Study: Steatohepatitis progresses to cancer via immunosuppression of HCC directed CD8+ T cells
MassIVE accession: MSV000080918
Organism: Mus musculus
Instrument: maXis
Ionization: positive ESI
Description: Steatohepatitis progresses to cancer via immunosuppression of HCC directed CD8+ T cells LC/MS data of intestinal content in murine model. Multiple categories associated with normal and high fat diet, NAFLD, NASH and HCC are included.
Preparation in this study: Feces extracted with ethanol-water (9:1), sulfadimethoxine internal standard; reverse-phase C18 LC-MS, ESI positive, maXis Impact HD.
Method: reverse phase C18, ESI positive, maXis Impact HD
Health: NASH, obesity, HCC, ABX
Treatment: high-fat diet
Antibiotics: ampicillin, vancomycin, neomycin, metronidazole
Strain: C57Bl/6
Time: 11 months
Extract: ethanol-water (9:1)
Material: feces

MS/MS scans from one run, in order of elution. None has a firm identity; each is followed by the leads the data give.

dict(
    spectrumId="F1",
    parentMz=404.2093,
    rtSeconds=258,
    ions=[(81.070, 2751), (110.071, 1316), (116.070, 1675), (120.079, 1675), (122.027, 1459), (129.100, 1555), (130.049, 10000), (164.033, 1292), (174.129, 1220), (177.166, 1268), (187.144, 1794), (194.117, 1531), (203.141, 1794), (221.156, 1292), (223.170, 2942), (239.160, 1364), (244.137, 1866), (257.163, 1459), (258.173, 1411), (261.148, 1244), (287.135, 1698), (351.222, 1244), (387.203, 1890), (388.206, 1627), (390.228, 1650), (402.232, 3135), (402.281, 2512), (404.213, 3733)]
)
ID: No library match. No confident formula. Fragments with one fitting formula: 116.070 C5H10NO2+.

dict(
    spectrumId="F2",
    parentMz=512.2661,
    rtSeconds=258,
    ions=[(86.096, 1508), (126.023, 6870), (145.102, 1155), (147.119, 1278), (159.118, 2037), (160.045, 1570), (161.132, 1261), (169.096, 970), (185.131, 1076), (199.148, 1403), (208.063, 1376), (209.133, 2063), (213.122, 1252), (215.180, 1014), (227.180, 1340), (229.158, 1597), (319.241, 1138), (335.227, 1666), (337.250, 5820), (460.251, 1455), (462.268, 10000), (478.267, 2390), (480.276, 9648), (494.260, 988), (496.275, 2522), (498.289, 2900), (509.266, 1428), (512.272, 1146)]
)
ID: Ion formula probably C26H42NO7S+. This ion alone may not settle the call.
Assigned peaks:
  86.096 C5H12N+
  126.023 C2H8NO3S+
  145.102 C11H13+
  159.118 C12H15+
  160.045 C6H10NO2S+
  161.132 C12H17+
  199.148 C15H19+
  209.133 C16H17+
  215.180 C16H23+
  227.180 C17H23+
  229.158 C16H21O+
  319.241 C24H31+
  335.227 C17H35O4S+
  337.250 C24H33O+
  494.260 C26H40NO6S+ (loss of H2O)
  512.272 C26H42NO7S+ precursor

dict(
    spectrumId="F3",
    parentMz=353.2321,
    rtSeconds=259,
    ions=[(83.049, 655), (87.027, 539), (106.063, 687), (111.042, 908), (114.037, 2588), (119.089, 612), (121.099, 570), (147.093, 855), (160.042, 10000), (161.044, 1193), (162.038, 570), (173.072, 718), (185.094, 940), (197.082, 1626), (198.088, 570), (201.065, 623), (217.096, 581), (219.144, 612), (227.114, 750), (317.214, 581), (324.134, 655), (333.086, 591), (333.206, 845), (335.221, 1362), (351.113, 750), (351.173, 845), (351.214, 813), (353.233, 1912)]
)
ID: Ion formula probably C20H33O5+. A better scan would help confirm this. Some main peaks are unassigned, so the spectrum may be mixed.

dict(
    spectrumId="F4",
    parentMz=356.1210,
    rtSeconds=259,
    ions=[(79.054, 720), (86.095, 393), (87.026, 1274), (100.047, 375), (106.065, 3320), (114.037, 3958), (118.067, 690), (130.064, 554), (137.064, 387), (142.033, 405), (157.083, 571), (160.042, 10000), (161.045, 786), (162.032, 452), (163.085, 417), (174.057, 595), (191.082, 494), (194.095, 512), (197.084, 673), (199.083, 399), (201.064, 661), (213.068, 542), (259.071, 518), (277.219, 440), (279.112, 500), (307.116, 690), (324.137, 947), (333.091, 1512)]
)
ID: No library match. Ranked ion formulas (unconfirmed): C16H20F2N3O2S+ 0.29.

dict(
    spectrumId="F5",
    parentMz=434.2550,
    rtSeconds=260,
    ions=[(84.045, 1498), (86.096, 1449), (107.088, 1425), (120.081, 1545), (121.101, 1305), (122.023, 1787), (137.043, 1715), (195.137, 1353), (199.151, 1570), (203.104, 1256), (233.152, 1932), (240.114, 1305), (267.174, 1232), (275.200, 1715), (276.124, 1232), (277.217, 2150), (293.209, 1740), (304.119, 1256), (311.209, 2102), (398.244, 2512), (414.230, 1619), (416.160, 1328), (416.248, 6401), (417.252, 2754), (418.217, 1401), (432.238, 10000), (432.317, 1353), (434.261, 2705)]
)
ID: Ion formula probably C24H36NO6+.
Assigned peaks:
  84.045 C4H6NO+
  86.096 C5H12N+
  120.081 C8H10N+
  121.101 C9H13+
  122.023 C6H4NO2+
  195.137 C12H19O2+
  233.152 C15H21O2+
  267.174 C19H23O+
  275.200 C18H27O2+
  276.124 C15H18NO4+
  277.217 C18H29O2+
  293.209 C18H29O3+
  304.119 C16H18NO5+
  416.248 C24H34NO5+ (loss of H2O)

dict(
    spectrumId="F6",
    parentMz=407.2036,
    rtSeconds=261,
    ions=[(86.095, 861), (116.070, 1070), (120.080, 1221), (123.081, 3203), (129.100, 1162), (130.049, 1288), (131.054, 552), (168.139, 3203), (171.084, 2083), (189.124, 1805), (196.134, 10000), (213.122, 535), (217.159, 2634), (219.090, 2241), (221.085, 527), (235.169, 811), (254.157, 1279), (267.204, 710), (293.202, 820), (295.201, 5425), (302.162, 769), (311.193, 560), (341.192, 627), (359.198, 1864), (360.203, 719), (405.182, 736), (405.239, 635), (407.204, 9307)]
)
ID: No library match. No confident formula. Mass differences fit CH4S to 359.198. Fragments with one fitting formula: 116.070 C5H10NO2+.

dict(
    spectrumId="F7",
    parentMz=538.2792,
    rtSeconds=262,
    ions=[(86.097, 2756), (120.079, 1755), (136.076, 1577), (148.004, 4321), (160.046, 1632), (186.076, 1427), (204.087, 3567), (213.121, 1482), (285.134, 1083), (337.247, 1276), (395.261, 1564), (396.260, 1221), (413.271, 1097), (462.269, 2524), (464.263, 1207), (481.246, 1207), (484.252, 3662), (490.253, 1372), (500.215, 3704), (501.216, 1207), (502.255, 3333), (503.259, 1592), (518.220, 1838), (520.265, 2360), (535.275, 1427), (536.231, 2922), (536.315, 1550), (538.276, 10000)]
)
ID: C26H45NNaO7S+; most likely C26H45NO7S as [M+Na]+. No structure assigned. Class: Steroids and steroid derivatives.
Assigned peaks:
  86.097 C5H12N+
  120.079 C6H11NNa+
  136.076 C8H10NO+
  186.076 C8H12NO4+
  396.260 C22H38NO3S+
  538.276 C26H45NNaO7S+ precursor

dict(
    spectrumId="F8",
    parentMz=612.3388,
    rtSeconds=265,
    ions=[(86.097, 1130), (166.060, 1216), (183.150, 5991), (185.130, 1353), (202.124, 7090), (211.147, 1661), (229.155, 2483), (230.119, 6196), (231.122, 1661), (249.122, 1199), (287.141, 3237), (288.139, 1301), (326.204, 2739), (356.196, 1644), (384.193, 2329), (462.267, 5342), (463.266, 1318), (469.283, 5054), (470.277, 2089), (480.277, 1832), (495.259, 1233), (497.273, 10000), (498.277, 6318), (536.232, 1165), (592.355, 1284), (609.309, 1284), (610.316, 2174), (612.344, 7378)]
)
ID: C32H46N5O7+; most likely C32H45N5O7 as [M+H]+. No structure assigned. A better scan would help confirm this.
Assigned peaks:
  86.097 C5H12N+
  183.150 C10H19N2O+
  185.130 C9H17N2O2+
  202.124 C13H16NO+
  211.147 C16H19+
  229.155 C11H21N2O3+
  230.119 C14H16NO2+
  288.139 C20H18NO+
  326.204 C11H28N5O6+
  463.266 C26H39O7+
  495.259 C27H35N4O5+
  497.273 C27H37N4O5+
  612.344 C32H46N5O7+ precursor

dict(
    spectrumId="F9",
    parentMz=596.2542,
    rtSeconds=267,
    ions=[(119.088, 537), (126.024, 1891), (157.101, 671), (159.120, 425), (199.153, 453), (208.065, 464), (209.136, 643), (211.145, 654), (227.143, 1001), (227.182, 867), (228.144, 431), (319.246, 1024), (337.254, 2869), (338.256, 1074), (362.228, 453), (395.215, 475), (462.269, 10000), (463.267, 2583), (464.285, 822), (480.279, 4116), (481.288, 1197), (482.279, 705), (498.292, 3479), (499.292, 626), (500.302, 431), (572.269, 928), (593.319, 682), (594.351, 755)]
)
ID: Tentatively 3-Sulfocholyltaurine, CC(CCC(=O)NCCS(=O)(=O)O)C1CCC2C3C(O)CC4CC(OS(=O)(=O)O)CCC4(C)C3CC(O)C12C or a related isomer (C26H45NO10S2, [M+H]+). Class: Steroids and steroid derivatives.
Possible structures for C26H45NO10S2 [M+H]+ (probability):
  3-Sulfocholyltaurine, CC(CCC(=O)NCCS(=O)(=O)O)C1CCC2C3C(O)CC4CC(OS(=O)(=O)O)CCC4(C)C3CC(O)C12C (32%)
  CC(CCC(=O)NCCS(=O)(=O)O)C1CCC2C3C(OS(=O)(=O)O)CC4CC(O)CCC4(C)C3CC(O)C12C (7%)
  CC(CCC(=O)NCCS(=O)(=O)O)C1CCC2C3C(OS(=O)(=O)O)C(O)C4CC(O)CCC4(C)C3CCC12C (3%)
  other (58%)
Assigned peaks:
  119.088 C6H15S+
  126.024 C2H8NO3S+
  157.101 C12H13+
  159.120 C9H19S+
  199.153 C12H23S+
  208.065 C7H14NO4S+
  209.136 C13H21S+
  227.143 C16H19O+
  498.292 C26H44NO6S+ (loss of H2O4S)
  500.302 C26H46NO6S+ (loss of O4S)

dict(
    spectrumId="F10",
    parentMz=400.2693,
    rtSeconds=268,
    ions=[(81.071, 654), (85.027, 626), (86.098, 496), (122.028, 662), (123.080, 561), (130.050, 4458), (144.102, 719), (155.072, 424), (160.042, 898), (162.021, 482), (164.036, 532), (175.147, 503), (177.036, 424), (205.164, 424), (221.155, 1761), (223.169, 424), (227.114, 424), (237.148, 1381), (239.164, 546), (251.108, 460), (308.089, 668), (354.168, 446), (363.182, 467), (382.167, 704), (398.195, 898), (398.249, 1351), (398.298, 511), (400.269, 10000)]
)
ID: Ion formula probably C21H38NO6+.
Assigned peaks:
  81.071 C6H9+
  85.027 C4H5O2+
  86.098 C5H12N+
  123.080 C8H11O+
  130.050 C5H8NO3+
  144.102 C7H14NO2+
  155.072 C8H11O3+
  164.036 C8H6NO3+
  175.147 C13H19+
  221.155 C14H21O2+
  223.169 C14H23O2+
  237.148 C14H21O3+
  239.164 C14H23O3+
  400.269 C21H38NO6+ precursor

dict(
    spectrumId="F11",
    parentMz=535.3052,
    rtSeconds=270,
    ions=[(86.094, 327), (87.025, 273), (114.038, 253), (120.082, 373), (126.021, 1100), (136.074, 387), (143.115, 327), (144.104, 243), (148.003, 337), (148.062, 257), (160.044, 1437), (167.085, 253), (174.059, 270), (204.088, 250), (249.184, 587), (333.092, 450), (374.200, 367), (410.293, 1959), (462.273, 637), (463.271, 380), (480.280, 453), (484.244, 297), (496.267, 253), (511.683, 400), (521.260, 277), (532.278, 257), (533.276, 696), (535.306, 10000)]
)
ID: Ion formula probably C25H47N2O8S+. A better scan would help confirm this.
Possible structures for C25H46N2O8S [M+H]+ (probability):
  C[N+](C)(C)CC(CC(=O)[O-])OC(=O)CCCCCCCC=CCCCCCC(=O)NCCS(=O)(=O)O (in silico) (13%)
  other (87%)
Assigned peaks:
  87.025 C4H7S+
  114.038 C5H8NS+
  120.082 C8H10N+
  126.021 C2H8NO3S+
  136.074 C8H10NO+
  148.062 C5H10NO4+
  160.044 C6H10NO2S+
  174.059 C7H12NO2S+
  204.088 C8H14NO5+
  374.200 C18H32NO5S+
  463.271 C23H43O7S+ (loss of C2H4N2O)
  535.306 C25H47N2O8S+ precursor

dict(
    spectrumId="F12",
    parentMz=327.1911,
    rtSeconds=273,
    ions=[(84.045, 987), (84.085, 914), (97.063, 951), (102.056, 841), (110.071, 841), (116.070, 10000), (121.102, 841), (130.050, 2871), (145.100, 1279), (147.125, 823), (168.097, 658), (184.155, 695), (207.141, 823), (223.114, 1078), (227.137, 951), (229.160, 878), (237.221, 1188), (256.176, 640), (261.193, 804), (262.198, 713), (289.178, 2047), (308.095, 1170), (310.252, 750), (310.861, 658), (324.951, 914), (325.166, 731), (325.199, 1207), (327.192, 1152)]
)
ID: C16H27N2O5+; most likely C16H26N2O5 as [M+H]+. No structure assigned. A better scan would help confirm this.
Assigned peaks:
  84.045 C4H6NO+
  102.056 C4H8NO2+
  116.070 C5H10NO2+
  121.102 C9H13+
  130.050 C5H8NO3+
  145.100 C11H13+
  289.178 C13H25N2O5+ (loss of C3H2)
  327.192 C16H27N2O5+ precursor

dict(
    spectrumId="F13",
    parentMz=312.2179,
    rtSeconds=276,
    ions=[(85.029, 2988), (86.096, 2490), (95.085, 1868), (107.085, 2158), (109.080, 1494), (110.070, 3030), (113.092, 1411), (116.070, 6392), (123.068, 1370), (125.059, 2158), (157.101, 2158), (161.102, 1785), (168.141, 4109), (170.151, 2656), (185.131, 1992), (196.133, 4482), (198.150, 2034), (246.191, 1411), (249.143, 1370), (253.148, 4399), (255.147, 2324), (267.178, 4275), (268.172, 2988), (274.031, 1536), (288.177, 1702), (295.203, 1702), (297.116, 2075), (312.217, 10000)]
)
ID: Ion formula probably C17H30NO4+. A better scan would help confirm this. Some main peaks are unassigned, so the spectrum may be mixed.

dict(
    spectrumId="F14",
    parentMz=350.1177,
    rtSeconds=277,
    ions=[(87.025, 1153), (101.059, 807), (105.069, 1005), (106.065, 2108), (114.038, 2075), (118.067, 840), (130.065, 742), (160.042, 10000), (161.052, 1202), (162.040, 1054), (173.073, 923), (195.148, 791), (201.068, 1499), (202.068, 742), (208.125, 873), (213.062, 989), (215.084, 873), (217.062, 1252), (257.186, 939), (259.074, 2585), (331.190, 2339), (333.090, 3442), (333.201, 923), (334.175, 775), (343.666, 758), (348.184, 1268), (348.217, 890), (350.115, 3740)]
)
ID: Tentatively Ampicillin, CC1(C)SC2C(NC(=O)C(N)c3ccccc3)C(=O)N2C1C(=O)O or a related isomer (C16H19N3O4S, [M+H]+).
Possible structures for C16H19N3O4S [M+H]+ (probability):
  Ampicillin, CC1(C)SC2C(NC(=O)C(N)c3ccccc3)C(=O)N2C1C(=O)O (57%)
  Penicillin T, CC1(C)SC2C(NC(=O)Cc3ccc(N)cc3)C(=O)N2C1C(=O)O (4%)
  other (39%)
Assigned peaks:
  87.025 C4H7S+
  105.069 C8H9+
  106.065 C7H8N+
  114.038 C5H8NS+
  118.067 C8H8N+
  130.065 C9H8N+
  160.042 C6H10NO2S+
  202.068 C12H12NS+
  217.062 C11H9N2O3+
  333.090 C16H17N2O4S+ (loss of NH3)
  350.115 C16H20N3O4S+ precursor

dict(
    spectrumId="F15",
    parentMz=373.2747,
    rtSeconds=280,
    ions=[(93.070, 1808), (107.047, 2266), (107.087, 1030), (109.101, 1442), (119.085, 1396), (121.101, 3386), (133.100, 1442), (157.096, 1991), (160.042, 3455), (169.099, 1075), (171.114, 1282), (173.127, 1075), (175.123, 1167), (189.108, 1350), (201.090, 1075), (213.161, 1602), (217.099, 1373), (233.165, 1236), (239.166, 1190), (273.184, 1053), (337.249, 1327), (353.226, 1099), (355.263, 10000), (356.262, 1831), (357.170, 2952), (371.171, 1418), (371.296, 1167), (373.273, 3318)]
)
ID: Ion formula probably C24H37O3+.

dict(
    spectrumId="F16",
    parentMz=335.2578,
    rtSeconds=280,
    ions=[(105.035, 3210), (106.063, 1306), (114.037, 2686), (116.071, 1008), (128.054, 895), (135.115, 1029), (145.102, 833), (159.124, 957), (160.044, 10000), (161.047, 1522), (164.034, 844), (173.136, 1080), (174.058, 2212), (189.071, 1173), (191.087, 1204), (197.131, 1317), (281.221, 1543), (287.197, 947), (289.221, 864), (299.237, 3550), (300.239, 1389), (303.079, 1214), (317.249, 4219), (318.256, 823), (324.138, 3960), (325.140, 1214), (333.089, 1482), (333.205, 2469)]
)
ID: C21H35O3+; most likely C21H34O3 as [M+H]+. No structure assigned. Some main peaks are unassigned, so the spectrum may be mixed.

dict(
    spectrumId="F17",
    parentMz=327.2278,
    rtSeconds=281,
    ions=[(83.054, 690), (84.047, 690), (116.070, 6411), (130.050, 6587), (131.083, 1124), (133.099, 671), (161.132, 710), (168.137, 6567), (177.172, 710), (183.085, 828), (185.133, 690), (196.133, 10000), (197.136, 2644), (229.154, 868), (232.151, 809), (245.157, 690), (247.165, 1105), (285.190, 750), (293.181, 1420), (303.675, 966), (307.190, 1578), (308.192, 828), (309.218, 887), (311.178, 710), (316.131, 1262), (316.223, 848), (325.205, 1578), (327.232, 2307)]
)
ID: C17H31N2O4+; most likely C17H30N2O4 as [M+H]+. No structure assigned. Class: Carboxylic acids and derivatives.
Assigned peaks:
  116.070 C5H10NO2+
  130.050 C5H8NO3+
  131.083 C5H11N2O2+
  133.099 C5H13N2O2+
  161.132 C12H17+
  168.137 C10H18NO+
  185.133 C14H17+
  196.133 C11H18NO2+
  229.154 C11H21N2O3+ (loss of C6H10O)
  245.157 C16H21O2+ (loss of CH10N2O2)
  247.165 C11H23N2O4+ (loss of C6H8)
  309.218 C17H29N2O3+ (loss of H2O)
  327.232 C17H31N2O4+ precursor

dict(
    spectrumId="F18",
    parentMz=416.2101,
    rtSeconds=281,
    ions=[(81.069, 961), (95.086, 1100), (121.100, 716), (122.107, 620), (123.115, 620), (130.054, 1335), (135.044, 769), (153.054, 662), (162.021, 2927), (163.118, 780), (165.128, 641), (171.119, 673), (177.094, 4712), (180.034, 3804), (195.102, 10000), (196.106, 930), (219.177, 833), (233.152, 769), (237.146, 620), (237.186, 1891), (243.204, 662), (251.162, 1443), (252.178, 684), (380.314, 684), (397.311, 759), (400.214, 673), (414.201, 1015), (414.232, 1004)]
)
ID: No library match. No confident formula.

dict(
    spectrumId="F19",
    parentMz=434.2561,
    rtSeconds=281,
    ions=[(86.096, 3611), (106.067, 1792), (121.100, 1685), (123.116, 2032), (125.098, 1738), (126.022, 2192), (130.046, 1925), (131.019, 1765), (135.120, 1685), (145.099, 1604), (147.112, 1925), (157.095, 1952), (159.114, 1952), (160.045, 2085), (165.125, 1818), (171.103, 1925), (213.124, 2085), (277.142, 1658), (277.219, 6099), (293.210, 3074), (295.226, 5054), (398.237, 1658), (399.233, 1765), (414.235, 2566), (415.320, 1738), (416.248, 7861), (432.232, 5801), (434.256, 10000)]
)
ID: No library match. No confident formula. Mass differences fit H2O to 416.248, 2 H2O to 398.237. Fragments with one fitting formula: 125.098 C8H13O+, 86.096 C5H12N+.
